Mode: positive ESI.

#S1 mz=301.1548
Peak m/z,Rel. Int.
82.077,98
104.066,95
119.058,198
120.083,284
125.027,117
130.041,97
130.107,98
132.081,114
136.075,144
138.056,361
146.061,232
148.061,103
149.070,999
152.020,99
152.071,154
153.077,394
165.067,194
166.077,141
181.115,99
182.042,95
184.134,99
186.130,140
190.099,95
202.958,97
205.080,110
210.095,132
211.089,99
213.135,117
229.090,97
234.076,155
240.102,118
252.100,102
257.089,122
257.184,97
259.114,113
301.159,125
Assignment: Assigned ions: 165.067 C8H9N2O2+, 149.070 C8H9N2O+, 146.061 C9H8NO+, 138.056 C7H8NO2+. Best ion formula, uncertain: C17H21N2O3+. RT 3.7 min.

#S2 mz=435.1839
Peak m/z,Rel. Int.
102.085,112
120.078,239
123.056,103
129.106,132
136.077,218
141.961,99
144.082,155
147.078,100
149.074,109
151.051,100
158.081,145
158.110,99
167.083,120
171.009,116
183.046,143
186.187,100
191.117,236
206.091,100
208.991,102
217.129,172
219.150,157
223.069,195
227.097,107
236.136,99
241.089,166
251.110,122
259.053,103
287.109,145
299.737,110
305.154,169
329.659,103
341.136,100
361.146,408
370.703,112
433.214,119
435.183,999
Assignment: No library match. No confident formula. By mass alone: 144.082 C10H10N+. RT 2.8 min.

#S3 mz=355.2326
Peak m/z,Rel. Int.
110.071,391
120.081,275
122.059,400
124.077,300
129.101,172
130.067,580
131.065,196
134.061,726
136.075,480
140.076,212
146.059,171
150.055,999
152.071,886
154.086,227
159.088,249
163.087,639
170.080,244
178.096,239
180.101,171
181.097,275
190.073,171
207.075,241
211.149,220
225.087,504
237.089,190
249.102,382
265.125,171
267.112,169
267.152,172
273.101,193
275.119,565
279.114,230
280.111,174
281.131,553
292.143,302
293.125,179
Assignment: Best ion formula, uncertain: C17H31N4O4+. This ion alone may not settle the call. RT 3.5 min.

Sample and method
Organism or sample type: Homo sapiens
Acquired on: maXis
Study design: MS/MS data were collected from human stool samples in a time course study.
Method: maXis instrument, MS/MS
Material: stool
Study: Human Stool Study from Human Stool
